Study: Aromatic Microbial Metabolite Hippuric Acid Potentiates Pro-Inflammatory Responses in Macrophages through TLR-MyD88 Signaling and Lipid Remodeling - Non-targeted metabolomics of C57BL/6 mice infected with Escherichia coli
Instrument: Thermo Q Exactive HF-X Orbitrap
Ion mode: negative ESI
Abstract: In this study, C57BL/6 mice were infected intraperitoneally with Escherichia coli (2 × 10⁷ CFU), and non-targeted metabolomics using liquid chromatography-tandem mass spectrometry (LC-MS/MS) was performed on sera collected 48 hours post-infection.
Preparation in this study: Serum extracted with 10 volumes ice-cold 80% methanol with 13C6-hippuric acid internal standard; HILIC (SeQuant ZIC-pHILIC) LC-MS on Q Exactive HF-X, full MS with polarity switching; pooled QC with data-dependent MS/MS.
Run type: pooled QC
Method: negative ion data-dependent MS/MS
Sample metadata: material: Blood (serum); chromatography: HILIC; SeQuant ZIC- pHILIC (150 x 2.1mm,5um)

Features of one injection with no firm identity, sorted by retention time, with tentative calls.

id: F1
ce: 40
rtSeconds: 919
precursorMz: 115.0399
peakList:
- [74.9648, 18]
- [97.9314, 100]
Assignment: Ion formula probably C5H7O3-. This ion alone may not settle the call. The spectrum may be mixed.

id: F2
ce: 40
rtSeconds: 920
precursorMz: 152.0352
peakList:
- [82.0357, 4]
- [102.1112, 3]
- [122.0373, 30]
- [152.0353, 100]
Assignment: C7H6NO3-; most likely C7H7NO3 as [M-H]-. No structure assigned.

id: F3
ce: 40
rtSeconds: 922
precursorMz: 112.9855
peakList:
- [59.0898, 22]
- [67.1850, 19]
- [68.9957, 100, "CF3- (CO2 lost)"]
Assignment: C2F3O2-; most likely C2HF3O2 as [M-H]-. No structure assigned. A better scan would help confirm this. Estimated probability 0.73. The spectrum may be mixed.
Ranked candidates for C2HF3O2 [M-H]-: 0.36 Trifluoroacetic acid, O=C(O)C(F)(F)F; 0.04 2,2-difluoro-2-hydroxyacetyl fluoride, O=C(F)C(O)(F)F; 0.03 3,3,4-trifluorodioxetane, FC1OOC1(F)F; 0.57 other

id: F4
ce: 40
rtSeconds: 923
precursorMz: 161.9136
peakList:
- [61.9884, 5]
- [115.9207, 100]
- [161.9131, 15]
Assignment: Reads as inorganic or metal-containing ion. Estimated probability 0.65.

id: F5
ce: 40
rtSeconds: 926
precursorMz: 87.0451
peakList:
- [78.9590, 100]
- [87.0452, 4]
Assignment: Ion formula probably C4H7O2-. Much of the strong signal is not assigned to this ion. The spectrum may be mixed.

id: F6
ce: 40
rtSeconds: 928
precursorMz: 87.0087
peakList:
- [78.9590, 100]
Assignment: Ion formula probably C3H3O3-. Much of the strong signal is not assigned to this ion. The spectrum may be mixed.

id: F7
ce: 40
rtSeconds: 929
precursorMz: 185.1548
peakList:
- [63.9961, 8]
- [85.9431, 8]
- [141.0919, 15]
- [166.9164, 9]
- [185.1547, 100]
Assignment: C11H21O2-; most likely C11H22O2 as [M-H]-. No structure assigned.

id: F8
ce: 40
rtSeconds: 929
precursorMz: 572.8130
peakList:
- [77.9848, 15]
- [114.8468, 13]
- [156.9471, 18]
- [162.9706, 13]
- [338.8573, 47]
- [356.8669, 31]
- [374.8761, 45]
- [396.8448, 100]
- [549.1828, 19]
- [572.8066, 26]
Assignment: Reads as inorganic or metal-containing ion. Estimated probability 0.80.

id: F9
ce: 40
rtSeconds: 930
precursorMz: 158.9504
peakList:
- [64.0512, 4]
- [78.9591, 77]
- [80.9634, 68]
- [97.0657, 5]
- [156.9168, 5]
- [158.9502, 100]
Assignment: Reads as inorganic or metal-containing ion. Estimated probability 0.80.

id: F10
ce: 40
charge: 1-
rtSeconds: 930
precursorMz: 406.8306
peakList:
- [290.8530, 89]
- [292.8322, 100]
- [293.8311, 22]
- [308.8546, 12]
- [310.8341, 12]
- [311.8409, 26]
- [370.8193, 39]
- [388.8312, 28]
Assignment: Reads as inorganic or metal-containing ion. Estimated probability 0.80. The spectrum may be mixed.

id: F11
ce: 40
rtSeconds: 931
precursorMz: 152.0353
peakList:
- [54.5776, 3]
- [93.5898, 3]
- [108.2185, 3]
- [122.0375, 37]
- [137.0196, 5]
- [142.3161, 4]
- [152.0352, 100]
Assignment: C7H6NO3-; most likely C7H7NO3 as [M-H]-. No structure assigned.

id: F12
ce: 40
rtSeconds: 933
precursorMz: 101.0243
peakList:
- [73.0295, 100, "C3H5O2- (CO lost)"]
- [86.7607, 65]
Assignment: Ion formula probably C4H5O3-. This ion alone may not settle the call. Estimated probability 0.82. The spectrum may be mixed.

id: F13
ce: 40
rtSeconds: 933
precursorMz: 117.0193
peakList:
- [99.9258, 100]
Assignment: Ion formula probably C4H5O4-. The spectrum may be mixed.

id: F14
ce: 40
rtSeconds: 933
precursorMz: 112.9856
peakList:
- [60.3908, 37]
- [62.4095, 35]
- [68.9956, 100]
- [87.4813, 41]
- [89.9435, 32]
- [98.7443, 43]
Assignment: C2F3O2-; most likely C2HF3O2 as [M-H]-. No structure assigned. Much of the strong signal is not assigned to this ion.

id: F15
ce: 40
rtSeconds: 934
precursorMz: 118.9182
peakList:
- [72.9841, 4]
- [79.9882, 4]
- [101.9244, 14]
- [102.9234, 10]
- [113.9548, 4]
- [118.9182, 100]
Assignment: Reads as inorganic or metal-containing ion. Estimated probability 0.65. The spectrum may be mixed.

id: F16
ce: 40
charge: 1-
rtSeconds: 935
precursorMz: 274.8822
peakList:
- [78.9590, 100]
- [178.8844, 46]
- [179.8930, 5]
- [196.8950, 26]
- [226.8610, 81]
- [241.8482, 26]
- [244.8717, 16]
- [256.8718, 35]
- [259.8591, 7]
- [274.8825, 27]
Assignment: Reads as inorganic or metal-containing ion. Estimated probability 0.80.

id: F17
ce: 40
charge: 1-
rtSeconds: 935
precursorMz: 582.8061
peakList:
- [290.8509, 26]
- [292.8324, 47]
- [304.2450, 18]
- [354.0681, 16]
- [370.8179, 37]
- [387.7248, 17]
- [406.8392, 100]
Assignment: Reads as inorganic or metal-containing ion. Estimated probability 0.80.

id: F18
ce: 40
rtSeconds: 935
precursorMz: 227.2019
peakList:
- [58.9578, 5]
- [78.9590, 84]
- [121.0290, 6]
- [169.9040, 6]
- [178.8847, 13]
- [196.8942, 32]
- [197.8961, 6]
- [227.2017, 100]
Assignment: Ion formula probably C14H27O2-. Much of the strong signal is not assigned to this ion.

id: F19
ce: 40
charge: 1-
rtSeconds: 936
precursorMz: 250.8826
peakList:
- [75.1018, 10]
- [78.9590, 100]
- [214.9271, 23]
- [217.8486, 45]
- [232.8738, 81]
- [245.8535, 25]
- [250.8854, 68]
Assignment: Reads as inorganic or metal-containing ion. Estimated probability 0.80.

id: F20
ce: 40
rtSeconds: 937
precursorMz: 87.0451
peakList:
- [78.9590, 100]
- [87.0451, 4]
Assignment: Ion formula probably C4H7O2-. Much of the strong signal is not assigned to this ion. The spectrum may be mixed.

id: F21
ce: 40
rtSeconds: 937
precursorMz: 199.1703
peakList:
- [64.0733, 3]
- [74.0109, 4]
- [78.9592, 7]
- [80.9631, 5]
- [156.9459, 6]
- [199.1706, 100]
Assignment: Ion formula probably C12H23O2-.

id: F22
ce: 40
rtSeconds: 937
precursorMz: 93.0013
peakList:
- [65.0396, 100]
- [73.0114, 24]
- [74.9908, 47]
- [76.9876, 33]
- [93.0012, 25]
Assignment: Ion formula probably C2H5O2S-. This ion alone may not settle the call. The spectrum may be mixed.
